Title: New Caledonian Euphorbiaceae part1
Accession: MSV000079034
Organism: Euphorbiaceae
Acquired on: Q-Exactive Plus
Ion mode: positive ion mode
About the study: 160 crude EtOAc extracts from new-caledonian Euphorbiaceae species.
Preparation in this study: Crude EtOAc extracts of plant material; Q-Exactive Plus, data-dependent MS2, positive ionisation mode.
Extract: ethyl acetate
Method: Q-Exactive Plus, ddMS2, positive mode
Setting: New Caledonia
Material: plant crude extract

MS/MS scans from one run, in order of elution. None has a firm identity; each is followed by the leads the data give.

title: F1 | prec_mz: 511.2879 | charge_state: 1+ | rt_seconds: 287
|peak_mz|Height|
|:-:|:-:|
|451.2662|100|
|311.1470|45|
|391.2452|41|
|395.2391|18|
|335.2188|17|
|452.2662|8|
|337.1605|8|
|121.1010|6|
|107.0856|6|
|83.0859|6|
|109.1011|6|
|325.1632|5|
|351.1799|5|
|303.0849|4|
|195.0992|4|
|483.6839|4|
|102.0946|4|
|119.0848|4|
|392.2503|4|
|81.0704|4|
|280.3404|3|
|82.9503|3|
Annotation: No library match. Formula: undetermined. Fragments with one fitting formula: 109.1011 C8H13+, 107.0856 C8H11+, 83.0859 C6H11+.

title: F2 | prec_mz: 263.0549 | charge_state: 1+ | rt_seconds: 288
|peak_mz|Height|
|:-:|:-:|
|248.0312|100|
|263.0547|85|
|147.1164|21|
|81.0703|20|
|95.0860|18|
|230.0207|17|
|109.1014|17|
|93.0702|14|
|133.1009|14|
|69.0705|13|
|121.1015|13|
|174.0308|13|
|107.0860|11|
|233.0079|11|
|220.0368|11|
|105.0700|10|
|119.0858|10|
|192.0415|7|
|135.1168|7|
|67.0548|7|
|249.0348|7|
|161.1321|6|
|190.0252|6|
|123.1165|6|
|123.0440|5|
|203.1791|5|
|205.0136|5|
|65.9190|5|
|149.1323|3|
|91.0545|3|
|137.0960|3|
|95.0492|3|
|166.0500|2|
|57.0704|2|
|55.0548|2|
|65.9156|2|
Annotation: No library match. Formula: undetermined. Fragments with one fitting formula: 107.0860 C8H11+, 105.0700 C8H9+, 95.0860 C7H11+, 93.0702 C7H9+, 81.0703 C6H9+, 69.0705 C5H9+, 67.0548 C5H7+.

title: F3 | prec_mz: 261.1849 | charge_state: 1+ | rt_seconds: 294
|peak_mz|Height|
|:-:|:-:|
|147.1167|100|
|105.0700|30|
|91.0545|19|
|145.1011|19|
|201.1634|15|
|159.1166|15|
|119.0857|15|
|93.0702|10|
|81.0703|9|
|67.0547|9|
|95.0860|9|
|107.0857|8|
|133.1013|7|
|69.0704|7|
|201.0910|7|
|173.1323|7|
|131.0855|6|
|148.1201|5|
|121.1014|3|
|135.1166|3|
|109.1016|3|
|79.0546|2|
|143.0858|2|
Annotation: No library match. Formula: undetermined. Fragments with one fitting formula: 173.1323 C13H17+, 159.1166 C12H15+, 145.1011 C11H13+, 131.0855 C10H11+, 119.0857 C9H11+, 107.0857 C8H11+, 105.0700 C8H9+, 95.0860 C7H11+, 93.0702 C7H9+, 91.0545 C7H7+, 81.0703 C6H9+, 69.0704 C5H9+, 67.0547 C5H7+. Often a marker: 91.0545 (benzyl or tropylium); isomers are possible.

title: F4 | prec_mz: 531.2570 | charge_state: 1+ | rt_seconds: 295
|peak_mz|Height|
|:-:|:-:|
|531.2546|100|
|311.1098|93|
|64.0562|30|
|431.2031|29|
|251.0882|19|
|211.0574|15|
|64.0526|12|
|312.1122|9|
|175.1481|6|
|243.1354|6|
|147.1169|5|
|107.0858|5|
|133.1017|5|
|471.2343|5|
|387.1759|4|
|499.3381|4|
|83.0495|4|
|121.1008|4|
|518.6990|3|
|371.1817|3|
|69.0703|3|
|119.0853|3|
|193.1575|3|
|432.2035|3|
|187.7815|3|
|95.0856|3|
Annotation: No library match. Formula: undetermined. Fragments with one fitting formula: 107.0858 C8H11+.

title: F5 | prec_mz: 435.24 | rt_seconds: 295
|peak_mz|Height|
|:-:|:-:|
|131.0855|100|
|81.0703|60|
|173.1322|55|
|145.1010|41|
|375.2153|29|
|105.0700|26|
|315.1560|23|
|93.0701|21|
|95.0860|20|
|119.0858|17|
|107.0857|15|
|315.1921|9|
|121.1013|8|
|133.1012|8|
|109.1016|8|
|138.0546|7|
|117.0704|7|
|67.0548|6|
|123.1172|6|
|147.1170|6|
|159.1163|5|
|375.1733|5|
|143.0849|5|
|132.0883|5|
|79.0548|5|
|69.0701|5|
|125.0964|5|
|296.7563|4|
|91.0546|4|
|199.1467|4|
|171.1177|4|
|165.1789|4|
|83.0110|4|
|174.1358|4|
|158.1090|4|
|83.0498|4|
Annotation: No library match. Formula: undetermined. Fragments with one fitting formula: 173.1322 C13H17+, 159.1163 C12H15+, 145.1010 C11H13+, 143.0849 C11H11+, 131.0855 C10H11+, 119.0858 C9H11+, 117.0704 C9H9+, 109.1016 C8H13+, 107.0857 C8H11+, 105.0700 C8H9+, 95.0860 C7H11+, 93.0701 C7H9+, 81.0703 C6H9+, 67.0548 C5H7+.

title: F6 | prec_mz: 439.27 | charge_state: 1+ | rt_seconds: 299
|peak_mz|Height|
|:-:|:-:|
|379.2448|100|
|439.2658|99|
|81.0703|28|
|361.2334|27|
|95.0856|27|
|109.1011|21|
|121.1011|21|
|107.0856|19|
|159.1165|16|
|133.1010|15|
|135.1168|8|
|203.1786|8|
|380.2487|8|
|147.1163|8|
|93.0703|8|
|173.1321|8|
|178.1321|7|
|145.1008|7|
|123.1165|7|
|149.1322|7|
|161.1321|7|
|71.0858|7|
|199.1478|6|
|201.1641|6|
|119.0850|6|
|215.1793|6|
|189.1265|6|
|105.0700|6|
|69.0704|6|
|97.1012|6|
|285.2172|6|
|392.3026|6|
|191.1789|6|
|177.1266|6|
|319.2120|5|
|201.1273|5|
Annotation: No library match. Formula: undetermined. Fragments with one fitting formula: 173.1321 C13H17+, 161.1321 C12H17+, 159.1165 C12H15+, 149.1322 C11H17+, 145.1008 C11H13+, 119.0850 C9H11+, 109.1011 C8H13+, 107.0856 C8H11+, 105.0700 C8H9+, 97.1012 C7H13+, 95.0856 C7H11+, 93.0703 C7H9+, 81.0703 C6H9+, 71.0858 C5H11+, 69.0704 C5H9+.

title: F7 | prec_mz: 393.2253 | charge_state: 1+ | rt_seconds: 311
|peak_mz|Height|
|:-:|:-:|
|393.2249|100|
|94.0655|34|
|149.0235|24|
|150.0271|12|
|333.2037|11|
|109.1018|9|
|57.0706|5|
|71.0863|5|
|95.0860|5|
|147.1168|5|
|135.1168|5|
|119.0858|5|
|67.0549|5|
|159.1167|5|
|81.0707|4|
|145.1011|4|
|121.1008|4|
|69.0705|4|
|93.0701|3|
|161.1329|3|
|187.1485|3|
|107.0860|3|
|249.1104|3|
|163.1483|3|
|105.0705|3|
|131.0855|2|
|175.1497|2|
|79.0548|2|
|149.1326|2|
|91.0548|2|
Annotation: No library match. Formula: undetermined. Fragments with one fitting formula: 163.1483 C12H19+, 161.1329 C12H17+, 159.1167 C12H15+, 149.1326 C11H17+, 145.1011 C11H13+, 131.0855 C10H11+, 119.0858 C9H11+, 109.1018 C8H13+, 107.0860 C8H11+, 105.0705 C8H9+, 95.0860 C7H11+, 94.0655 C6H8N+, 93.0701 C7H9+, 91.0548 C7H7+, 81.0707 C6H9+, 79.0548 C6H7+, 71.0863 C5H11+, 69.0705 C5H9+, 67.0549 C5H7+, 57.0706 C4H9+.

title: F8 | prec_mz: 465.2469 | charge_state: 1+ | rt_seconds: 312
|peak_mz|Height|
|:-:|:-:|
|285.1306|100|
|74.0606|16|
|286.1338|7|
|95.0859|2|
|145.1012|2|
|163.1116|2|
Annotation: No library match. Formula: undetermined. Fragments with one fitting formula: 74.0606 C3H8NO+.
